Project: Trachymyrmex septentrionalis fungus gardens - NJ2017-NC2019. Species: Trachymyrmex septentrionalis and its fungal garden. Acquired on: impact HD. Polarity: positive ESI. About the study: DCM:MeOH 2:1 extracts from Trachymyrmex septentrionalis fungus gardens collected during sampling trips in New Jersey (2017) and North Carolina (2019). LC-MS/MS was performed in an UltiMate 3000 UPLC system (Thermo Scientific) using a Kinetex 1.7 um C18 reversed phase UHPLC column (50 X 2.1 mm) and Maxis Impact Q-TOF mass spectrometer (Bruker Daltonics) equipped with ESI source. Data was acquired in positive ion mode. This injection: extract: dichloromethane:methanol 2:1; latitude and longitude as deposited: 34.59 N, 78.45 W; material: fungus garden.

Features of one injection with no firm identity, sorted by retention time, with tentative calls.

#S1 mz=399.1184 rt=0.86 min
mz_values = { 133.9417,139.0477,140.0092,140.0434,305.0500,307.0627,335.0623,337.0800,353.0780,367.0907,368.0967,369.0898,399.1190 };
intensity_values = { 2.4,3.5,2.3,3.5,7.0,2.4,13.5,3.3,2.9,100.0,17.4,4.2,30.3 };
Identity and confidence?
Mass differences fit CH4O to 367.0907.

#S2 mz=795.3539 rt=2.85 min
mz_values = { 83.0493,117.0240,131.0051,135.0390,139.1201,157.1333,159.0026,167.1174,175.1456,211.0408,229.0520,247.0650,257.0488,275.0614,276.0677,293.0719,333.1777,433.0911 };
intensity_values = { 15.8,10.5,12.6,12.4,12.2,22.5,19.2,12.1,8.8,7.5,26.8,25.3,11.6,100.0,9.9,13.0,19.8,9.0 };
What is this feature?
Fragments with one fitting formula: 167.1174 C9H15N2O+, 157.1333 C8H17N2O+, 83.0493 C5H7O+.

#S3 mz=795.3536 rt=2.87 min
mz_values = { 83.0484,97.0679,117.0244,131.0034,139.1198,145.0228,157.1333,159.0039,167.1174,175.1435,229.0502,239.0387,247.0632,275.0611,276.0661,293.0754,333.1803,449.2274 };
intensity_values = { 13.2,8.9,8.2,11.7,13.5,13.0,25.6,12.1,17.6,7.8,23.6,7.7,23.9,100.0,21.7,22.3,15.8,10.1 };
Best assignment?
Fragments with one fitting formula: 167.1174 C9H15N2O+, 157.1333 C8H17N2O+.

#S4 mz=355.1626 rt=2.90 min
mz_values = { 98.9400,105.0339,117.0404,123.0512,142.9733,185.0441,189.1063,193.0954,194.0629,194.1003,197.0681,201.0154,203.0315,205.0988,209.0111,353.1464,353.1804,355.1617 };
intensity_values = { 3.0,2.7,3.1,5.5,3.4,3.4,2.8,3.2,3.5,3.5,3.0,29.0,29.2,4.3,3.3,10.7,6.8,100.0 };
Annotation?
Best ion formula, uncertain: C18H24N2NaO4+. This scan alone may not settle the call.
Peak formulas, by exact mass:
  355.1617 C18H24N2NaO4+ (precursor)
  203.0315 C9H8NaO4+
  201.0154 C9H6NaO4+
  197.0681 C10H10N2NaO+
  193.0954 C8H14N2NaO2+
  185.0441 C9H8NNaO2+•
  105.0339 C7H5O+

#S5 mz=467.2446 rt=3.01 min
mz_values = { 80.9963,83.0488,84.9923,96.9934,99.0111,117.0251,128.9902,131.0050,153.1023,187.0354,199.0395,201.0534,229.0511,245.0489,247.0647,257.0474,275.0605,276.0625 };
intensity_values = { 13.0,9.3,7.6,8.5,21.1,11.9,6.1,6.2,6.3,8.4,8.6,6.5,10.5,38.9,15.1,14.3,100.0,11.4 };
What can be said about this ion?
Fragments with one fitting formula: 153.1023 C8H13N2O+, 83.0488 C5H7O+.

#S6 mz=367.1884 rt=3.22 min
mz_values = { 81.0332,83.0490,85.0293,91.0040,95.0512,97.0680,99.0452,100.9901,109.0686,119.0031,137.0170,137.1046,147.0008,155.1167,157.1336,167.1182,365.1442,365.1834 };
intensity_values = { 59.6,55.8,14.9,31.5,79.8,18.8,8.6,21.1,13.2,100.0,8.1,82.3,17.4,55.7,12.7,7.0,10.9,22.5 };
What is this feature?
Fragments with one fitting formula: 167.1182 C9H15N2O+, 157.1336 C8H17N2O+, 83.0490 C5H7O+, 81.0332 C5H5O+.

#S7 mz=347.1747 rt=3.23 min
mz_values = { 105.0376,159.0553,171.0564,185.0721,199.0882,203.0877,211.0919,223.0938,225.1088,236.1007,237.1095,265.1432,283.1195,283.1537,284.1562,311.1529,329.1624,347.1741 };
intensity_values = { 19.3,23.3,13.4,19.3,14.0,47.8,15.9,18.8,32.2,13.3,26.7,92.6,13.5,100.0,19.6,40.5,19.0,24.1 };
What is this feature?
Mass differences fit H2O to 329.1624, 2 H2O to 311.1529.

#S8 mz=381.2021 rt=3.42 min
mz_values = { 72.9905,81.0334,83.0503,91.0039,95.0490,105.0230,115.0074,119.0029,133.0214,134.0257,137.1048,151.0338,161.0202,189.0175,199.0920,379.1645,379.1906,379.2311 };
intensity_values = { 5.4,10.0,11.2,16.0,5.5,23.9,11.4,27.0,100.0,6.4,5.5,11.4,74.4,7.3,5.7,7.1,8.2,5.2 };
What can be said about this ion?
Fragments with one fitting formula: 95.0490 C6H7O+, 81.0334 C5H5O+.

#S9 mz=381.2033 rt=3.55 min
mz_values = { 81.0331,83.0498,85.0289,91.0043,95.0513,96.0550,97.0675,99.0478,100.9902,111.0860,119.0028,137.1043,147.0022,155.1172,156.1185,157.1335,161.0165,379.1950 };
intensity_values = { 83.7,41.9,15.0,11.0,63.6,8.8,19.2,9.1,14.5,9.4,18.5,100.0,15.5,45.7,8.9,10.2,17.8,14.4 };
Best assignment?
Fragments with one fitting formula: 157.1335 C8H17N2O+, 85.0289 C4H5O2+, 81.0331 C5H5O+.

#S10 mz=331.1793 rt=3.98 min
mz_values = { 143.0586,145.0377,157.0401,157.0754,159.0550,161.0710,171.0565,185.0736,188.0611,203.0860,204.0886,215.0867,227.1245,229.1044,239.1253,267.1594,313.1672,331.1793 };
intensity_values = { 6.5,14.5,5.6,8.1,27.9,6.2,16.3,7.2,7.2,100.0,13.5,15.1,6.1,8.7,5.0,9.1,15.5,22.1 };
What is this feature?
Ranked ion formulas (unconfirmed): C15H28N2O4P+ (score 0.17, explains 58%). Mass differences fit H2O to 313.1672.

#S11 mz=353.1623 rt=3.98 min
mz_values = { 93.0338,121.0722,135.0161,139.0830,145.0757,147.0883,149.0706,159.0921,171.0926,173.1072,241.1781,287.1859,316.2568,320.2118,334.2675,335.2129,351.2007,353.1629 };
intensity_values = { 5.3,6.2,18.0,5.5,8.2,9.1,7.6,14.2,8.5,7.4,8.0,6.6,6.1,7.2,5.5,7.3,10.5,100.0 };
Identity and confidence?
Fragments with one fitting formula: 173.1072 C11H13N2+, 159.0921 C10H11N2+, 149.0706 C8H9N2O+, 145.0757 C9H9N2+, 93.0338 C6H5O+.

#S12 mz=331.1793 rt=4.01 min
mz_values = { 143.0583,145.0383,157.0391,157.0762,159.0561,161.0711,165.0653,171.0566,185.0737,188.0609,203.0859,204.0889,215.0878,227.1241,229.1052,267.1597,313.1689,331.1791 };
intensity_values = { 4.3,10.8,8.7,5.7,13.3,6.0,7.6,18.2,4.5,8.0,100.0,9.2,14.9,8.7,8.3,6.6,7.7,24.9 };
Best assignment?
Ranked ion formulas (unconfirmed): C15H28N2O4P+ (score 0.20, explains 44%). Fragments with one fitting formula: 157.0762 C10H9N2+.

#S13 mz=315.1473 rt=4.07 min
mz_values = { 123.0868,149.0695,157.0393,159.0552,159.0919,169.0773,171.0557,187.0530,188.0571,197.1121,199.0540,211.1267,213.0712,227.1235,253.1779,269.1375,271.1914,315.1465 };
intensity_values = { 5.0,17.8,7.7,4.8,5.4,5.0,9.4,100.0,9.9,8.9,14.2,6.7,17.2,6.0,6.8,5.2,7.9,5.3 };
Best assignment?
Fragments with one fitting formula: 159.0919 C10H11N2+, 157.0393 C9H5N2O+.

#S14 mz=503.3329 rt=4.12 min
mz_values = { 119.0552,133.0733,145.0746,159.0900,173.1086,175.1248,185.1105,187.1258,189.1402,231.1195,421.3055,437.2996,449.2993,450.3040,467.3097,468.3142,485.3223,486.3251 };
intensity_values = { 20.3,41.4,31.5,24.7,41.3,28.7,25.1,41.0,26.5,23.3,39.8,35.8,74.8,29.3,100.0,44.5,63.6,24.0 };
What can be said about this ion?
Ranked ion formulas (unconfirmed): C27H52O4PS+ (score 0.08, explains 51%). Mass differences fit H2O to 485.3223, 2 H2O to 467.3097, 3 H2O to 449.2993.

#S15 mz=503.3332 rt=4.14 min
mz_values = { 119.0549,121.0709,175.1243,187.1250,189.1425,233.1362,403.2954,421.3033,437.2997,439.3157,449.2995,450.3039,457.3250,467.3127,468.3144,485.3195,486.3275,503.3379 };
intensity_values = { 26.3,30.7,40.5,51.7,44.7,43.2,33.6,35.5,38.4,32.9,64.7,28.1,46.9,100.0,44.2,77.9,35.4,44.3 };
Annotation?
Mass differences fit 3 H2O to 449.2995, CH2O2 + H2O to 439.3157.

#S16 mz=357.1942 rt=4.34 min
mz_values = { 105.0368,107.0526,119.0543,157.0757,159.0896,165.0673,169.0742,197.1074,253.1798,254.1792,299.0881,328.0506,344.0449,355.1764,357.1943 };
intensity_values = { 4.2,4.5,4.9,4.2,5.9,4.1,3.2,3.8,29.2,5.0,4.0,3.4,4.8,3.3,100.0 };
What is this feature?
Ranked ion formulas (unconfirmed): C17H30N2O4P+ (score 0.10, explains 36%). Fragments with one fitting formula: 157.0757 C10H9N2+.

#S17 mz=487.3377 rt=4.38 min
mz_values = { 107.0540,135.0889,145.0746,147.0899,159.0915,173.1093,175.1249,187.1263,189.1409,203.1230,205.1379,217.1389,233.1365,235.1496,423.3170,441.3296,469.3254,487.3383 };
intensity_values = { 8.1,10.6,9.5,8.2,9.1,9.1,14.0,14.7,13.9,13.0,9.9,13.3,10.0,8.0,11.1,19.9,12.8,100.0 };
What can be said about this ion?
Mass differences fit H2O to 469.3254. Fragments with one fitting formula: 159.0915 C10H11N2+.

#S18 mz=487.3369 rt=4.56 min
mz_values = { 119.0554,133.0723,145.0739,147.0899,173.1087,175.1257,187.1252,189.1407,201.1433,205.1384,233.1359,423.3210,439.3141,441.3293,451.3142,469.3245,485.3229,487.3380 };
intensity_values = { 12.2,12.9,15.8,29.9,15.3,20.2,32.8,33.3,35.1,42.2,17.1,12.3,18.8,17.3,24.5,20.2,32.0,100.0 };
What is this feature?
Mass differences fit H2O to 469.3245, 2 H2O to 451.3142, CH2O2 to 441.3293, CH2O2 + H2O to 423.3210.

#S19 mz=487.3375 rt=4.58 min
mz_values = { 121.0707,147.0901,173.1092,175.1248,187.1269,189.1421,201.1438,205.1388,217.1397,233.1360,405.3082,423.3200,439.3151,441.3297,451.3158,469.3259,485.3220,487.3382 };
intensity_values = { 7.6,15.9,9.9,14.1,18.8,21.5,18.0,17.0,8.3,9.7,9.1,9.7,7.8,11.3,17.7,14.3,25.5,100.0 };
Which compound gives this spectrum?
Mass differences fit H2O to 469.3259, 2 H2O to 451.3158, CH2O2 + H2O to 423.3200.

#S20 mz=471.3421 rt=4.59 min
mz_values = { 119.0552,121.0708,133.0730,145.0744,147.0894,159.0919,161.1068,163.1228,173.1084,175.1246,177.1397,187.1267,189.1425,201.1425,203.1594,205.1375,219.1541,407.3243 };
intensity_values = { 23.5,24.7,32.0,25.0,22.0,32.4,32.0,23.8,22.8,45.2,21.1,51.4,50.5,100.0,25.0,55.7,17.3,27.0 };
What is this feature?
Mass differences fit CH2O2 + H2O to 407.3243. Fragments with one fitting formula: 163.1228 C10H15N2+, 161.1068 C10H13N2+, 159.0919 C10H11N2+.

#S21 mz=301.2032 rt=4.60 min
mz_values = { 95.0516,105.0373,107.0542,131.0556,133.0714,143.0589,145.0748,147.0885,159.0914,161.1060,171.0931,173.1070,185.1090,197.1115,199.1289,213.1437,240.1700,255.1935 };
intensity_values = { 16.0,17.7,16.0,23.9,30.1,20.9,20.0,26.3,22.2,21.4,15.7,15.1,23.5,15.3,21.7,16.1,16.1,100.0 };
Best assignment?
Fragments with one fitting formula: 173.1070 C11H13N2+, 159.0914 C10H11N2+.

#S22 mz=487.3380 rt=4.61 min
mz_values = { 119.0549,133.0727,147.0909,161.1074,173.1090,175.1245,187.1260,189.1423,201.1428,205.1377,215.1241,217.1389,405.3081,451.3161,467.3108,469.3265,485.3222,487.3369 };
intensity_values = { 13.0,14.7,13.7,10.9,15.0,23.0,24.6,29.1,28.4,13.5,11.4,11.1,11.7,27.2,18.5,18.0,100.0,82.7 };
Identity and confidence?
Ranked ion formulas (unconfirmed): C25H47N2O7+ (score 0.33, explains 43%). Mass differences fit H2O to 469.3265, 2 H2O to 451.3161. Fragments with one fitting formula: 161.1074 C10H13N2+.

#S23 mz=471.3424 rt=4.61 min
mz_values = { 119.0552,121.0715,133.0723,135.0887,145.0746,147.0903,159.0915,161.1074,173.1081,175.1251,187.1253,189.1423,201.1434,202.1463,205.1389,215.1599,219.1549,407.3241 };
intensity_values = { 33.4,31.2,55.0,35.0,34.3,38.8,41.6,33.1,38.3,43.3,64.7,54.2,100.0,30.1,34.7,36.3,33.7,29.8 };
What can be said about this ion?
Fragments with one fitting formula: 161.1074 C10H13N2+, 159.0915 C10H11N2+.

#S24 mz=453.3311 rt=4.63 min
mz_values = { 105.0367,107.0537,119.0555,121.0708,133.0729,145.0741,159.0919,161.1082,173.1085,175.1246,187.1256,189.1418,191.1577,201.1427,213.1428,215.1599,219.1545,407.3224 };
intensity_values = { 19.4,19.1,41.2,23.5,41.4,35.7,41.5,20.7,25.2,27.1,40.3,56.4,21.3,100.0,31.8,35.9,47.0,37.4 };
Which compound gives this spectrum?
Fragments with one fitting formula: 159.0919 C10H11N2+.

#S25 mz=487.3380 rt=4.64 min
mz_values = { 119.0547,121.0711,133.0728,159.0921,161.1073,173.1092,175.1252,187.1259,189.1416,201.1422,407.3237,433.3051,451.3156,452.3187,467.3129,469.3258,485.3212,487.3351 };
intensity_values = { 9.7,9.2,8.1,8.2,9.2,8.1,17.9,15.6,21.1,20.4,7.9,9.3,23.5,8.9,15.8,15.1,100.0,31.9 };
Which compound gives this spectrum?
Ranked ion formulas (unconfirmed): C25H47N2O7+ (score 0.41, explains 50%). Mass differences fit H2O to 469.3258, 2 H2O to 451.3156. Fragments with one fitting formula: 161.1073 C10H13N2+, 159.0921 C10H11N2+.
